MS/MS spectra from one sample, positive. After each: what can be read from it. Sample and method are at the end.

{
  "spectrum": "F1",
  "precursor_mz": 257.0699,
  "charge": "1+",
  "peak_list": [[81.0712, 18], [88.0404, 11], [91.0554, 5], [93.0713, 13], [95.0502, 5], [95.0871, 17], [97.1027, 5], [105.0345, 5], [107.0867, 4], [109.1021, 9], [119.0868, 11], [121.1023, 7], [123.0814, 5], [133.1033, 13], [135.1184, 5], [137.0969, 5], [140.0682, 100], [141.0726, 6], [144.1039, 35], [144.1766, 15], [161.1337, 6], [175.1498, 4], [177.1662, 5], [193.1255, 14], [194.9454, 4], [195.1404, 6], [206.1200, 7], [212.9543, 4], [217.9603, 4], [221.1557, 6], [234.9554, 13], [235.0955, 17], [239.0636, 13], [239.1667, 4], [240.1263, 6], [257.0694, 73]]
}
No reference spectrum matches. No formula scored well. Low-mass fragments fit 109.1021 C8H13+, 88.0404 C3H6NO2+. It comes off at 3.1 min.

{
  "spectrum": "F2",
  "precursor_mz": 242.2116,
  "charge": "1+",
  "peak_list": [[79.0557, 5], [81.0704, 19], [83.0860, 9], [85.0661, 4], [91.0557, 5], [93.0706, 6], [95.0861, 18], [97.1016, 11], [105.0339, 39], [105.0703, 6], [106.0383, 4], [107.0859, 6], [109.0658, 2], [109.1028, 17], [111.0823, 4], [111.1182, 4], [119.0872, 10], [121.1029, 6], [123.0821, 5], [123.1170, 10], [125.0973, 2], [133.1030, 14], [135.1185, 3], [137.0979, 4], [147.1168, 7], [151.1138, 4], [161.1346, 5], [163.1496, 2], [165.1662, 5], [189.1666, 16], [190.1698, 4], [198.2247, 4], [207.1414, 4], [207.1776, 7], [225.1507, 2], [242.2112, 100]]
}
Ion formula C14H28NO2+; adduct and structure open. It comes off at 3.1 min.

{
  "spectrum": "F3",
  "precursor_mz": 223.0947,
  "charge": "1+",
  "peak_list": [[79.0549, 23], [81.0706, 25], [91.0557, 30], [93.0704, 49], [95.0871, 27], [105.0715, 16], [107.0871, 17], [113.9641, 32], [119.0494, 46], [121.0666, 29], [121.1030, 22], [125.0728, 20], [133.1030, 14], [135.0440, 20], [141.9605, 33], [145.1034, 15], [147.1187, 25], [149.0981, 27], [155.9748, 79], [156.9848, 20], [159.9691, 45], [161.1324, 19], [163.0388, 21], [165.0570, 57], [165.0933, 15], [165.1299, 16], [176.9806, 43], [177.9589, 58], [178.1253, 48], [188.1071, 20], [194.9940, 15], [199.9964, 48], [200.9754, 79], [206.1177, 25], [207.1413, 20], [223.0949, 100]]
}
Tentative composition C10H16NaO4+. This spectrum alone may not be enough to confirm it. Much of the strong signal is not assigned to this ion. It comes off at 3.0 min.

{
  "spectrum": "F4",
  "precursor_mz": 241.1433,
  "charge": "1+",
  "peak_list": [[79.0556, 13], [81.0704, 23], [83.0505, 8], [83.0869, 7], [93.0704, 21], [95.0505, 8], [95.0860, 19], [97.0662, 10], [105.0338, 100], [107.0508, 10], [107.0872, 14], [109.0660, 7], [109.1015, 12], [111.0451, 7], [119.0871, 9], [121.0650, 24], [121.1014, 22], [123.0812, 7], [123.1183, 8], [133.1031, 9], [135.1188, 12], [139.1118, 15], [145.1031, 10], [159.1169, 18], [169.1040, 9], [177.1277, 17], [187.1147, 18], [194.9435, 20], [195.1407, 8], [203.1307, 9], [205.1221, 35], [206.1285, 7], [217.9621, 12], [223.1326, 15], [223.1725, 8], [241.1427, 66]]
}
Likely formula C13H20O4 ([M+H]+, ion C13H21O4+). (p = 0.88). It comes off at 3.0 min.
Assigned peaks: 81.0704 C6H9+ | 93.0704 C7H9+ | 95.0860 C7H11+ | 105.0338 C7H5O+ | 109.0660 C7H9O+ | 109.1015 C8H13+ | 111.0451 C6H7O2+ | 121.0650 C8H9O+ | 123.0812 C8H11O+ | 139.1118 C9H15O+ | 159.1169 C12H15+ (loss of CH6O4) | 177.1277 C12H17O+ (loss of CH2O2 + H2O) | 205.1221 C13H17O2+ (loss of 2 H2O) | 223.1326 C13H19O3+ (loss of H2O) | 241.1427 precursor

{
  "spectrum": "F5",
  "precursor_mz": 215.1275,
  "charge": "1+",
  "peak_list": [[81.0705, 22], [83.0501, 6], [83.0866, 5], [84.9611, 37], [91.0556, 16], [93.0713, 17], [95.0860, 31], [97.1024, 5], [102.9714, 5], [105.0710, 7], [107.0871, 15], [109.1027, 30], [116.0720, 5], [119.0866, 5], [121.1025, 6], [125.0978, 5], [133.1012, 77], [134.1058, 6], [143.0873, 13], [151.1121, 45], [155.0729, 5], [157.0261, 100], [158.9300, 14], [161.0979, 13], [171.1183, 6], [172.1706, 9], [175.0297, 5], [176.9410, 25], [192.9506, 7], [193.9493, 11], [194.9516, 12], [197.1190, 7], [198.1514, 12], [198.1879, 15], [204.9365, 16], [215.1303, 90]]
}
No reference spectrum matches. No formula scored well. Losses from the precursor: CH2O2 + H2O to 151.1121. Low-mass fragments fit 97.1024 C7H13+, 95.0860 C7H11+, 83.0501 C5H7O+, 81.0705 C6H9+. It comes off at 3.1 min.

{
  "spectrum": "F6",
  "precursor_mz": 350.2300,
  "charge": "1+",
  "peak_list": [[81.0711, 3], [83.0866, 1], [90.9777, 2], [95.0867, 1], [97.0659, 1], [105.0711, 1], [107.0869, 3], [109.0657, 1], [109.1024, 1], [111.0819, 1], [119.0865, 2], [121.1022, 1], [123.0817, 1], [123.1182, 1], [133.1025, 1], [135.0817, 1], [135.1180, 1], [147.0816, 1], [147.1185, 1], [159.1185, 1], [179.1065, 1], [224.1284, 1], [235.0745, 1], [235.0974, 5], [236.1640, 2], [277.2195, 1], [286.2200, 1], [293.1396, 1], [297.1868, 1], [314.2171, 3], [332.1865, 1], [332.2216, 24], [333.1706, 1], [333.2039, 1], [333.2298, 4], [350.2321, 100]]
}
Tentative composition C18H33NNaO4+. (p = 0.73). It comes off at 3.0 min.
Assigned peaks: 81.0711 C6H9+ | 95.0867 C7H11+ | 97.0659 C6H9O+ | 105.0711 C8H9+ | 109.0657 C7H9O+ | 109.1024 C8H13+ | 119.0865 C9H11+ | 123.0817 C8H11O+ | 135.0817 C9H11O+ | 147.0816 C10H11O+ | 332.2216 C18H31NNaO3+ (loss of H2O) | 333.2039 C18H30NaO4+ (loss of NH3) | 350.2321 precursor

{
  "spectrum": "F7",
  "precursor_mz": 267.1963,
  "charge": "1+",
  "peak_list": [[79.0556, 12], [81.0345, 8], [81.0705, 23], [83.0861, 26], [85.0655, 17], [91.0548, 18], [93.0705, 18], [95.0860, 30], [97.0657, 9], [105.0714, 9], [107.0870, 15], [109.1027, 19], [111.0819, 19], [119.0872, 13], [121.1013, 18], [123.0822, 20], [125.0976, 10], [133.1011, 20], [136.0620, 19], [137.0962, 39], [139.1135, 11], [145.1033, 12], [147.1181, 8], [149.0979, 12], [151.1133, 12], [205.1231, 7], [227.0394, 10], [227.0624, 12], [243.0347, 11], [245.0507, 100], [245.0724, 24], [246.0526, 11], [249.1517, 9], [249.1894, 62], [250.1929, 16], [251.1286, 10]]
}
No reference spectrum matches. No formula scored well. Low-mass fragments fit 147.1181 C11H15+, 97.0657 C6H9O+, 95.0860 C7H11+, 93.0705 C7H9+, 91.0548 C7H7+, 85.0655 C5H9O+, 83.0861 C6H11+, 81.0705 C6H9+, 81.0345 C5H5O+. It comes off at 2.9 min.

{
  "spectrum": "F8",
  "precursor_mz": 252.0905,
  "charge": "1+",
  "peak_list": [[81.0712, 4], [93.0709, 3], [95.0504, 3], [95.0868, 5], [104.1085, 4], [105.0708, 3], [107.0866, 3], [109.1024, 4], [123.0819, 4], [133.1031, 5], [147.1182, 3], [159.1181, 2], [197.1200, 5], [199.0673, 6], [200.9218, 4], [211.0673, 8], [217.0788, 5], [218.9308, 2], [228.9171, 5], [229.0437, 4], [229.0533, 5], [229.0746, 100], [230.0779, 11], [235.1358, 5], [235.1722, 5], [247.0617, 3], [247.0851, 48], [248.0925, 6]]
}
Likely metal adduct ion. (p = 0.65). It comes off at 3.0 min.

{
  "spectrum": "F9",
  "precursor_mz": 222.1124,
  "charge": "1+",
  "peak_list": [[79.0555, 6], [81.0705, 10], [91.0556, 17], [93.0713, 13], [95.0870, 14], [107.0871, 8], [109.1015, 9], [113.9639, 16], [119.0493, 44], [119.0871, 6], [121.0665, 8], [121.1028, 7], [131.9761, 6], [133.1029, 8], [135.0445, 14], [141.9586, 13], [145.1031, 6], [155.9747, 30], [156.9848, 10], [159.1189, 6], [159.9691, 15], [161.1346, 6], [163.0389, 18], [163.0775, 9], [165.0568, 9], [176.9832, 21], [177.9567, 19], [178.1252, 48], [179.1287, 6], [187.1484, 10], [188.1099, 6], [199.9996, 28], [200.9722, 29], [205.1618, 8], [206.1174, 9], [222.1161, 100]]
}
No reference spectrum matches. No formula scored well. Losses from the precursor: C3H9N to 163.0389. Low-mass fragments fit 109.1015 C8H13+, 81.0705 C6H9+. It comes off at 3.1 min.

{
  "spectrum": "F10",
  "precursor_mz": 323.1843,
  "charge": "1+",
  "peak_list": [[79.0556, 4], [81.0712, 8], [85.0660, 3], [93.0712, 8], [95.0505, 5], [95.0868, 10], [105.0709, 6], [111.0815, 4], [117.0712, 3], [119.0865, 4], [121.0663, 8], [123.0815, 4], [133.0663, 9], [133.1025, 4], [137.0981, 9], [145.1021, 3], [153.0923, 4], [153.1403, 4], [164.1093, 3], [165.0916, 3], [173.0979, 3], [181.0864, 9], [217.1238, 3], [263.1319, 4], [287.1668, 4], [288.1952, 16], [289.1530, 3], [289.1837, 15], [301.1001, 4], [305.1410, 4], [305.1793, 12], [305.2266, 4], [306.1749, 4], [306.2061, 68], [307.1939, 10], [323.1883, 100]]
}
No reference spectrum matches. No formula scored well. Low-mass fragments fit 153.0923 C9H13O2+, 123.0815 C8H11O+, 119.0865 C9H11+, 111.0815 C7H11O+, 105.0709 C8H9+. It comes off at 3.1 min.

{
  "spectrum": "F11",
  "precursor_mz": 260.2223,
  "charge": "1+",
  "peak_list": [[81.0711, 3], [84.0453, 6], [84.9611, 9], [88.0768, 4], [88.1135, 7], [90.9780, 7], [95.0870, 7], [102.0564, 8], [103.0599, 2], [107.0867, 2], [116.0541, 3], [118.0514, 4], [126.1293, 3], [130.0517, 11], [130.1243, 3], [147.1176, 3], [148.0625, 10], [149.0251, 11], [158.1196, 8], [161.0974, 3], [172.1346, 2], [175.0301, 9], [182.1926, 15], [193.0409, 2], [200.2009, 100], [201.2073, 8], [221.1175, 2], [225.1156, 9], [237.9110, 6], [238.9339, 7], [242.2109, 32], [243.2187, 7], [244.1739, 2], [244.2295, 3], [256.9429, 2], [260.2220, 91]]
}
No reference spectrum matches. Tentative formulas, best first: C14H30NO3+ 0.83. The first would be C14H29NO3 as [M+H]+. Assuming C14H30NO3+: fragments: 242.2109 C14H28NO2+, 200.2009 C12H26NO+, 84.0453 C4H6NO+. Losses from the precursor: C2H4O2 to 200.2009. It comes off at 2.9 min.

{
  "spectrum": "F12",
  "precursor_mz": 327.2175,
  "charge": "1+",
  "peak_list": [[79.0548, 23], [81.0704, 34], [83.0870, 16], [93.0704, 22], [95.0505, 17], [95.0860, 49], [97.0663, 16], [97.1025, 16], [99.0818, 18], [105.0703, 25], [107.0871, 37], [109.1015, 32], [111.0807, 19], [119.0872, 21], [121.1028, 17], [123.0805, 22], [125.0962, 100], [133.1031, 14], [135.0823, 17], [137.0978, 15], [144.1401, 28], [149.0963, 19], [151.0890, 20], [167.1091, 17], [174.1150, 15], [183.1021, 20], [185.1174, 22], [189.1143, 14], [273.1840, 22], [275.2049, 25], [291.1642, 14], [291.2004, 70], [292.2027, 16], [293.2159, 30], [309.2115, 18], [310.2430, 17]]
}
Likely formula C18H30O5 ([M+H]+, ion C18H31O5+). It comes off at 3.0 min.

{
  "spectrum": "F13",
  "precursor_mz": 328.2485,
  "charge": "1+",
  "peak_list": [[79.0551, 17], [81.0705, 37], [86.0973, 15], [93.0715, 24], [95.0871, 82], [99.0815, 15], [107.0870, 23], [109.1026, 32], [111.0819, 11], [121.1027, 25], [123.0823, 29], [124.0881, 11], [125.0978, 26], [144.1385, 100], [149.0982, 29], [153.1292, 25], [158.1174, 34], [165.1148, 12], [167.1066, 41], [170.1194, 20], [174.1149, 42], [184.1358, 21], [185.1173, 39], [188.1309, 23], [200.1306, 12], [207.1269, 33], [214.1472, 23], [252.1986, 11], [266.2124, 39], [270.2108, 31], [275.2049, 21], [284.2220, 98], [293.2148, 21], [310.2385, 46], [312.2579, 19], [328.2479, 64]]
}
Tentative composition C18H34NO4+. This scan alone may not settle the call. It comes off at 3.0 min.

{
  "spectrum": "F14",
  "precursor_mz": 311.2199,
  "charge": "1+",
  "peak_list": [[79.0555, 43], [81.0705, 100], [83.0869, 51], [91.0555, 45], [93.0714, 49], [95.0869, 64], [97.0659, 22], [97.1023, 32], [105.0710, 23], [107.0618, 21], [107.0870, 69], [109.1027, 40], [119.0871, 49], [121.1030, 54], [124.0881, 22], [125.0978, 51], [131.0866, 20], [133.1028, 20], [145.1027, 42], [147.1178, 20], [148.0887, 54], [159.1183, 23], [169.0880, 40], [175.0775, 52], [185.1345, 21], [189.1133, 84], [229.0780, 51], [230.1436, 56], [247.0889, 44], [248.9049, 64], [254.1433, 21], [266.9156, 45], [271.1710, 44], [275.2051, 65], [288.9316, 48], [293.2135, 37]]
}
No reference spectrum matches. No formula scored well. Low-mass fragments fit 105.0710 C8H9+, 97.1023 C7H13+, 97.0659 C6H9O+, 81.0705 C6H9+. It comes off at 2.9 min.

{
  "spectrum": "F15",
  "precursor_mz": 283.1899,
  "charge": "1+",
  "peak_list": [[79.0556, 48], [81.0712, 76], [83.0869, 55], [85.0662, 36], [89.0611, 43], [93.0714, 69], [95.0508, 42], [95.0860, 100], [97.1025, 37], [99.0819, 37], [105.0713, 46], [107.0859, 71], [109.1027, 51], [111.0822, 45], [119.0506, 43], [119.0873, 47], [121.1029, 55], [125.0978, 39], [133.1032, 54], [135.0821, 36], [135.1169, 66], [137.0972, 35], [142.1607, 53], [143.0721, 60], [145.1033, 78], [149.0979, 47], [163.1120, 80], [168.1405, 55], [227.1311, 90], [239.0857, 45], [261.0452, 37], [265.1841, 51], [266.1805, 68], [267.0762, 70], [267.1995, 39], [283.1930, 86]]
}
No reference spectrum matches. No formula scored well. Low-mass fragments fit 137.0972 C9H13O+, 107.0859 C8H11+, 95.0860 C7H11+. It comes off at 3.1 min.

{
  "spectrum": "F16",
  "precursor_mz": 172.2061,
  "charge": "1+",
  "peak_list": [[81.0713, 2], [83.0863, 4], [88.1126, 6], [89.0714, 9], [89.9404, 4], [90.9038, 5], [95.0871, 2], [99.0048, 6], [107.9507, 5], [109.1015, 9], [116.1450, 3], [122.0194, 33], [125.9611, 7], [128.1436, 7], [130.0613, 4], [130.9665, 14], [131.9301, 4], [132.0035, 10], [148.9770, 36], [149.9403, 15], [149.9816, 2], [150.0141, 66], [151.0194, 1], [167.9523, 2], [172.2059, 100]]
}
Tentative composition C11H26N+. Much of the strong signal is not assigned to this ion. It comes off at 3.0 min.

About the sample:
Study organism: Homo sapiens
MS platform: Q Exactive
Study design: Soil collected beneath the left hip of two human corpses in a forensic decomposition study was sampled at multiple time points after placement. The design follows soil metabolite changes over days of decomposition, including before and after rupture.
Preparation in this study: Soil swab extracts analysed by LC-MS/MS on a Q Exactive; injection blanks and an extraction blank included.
Time: 14 days since placement
Material: soil beneath corpse left hip
Treatment: corpse decomposition
Health: post rupture
Setting: pine forest
Study: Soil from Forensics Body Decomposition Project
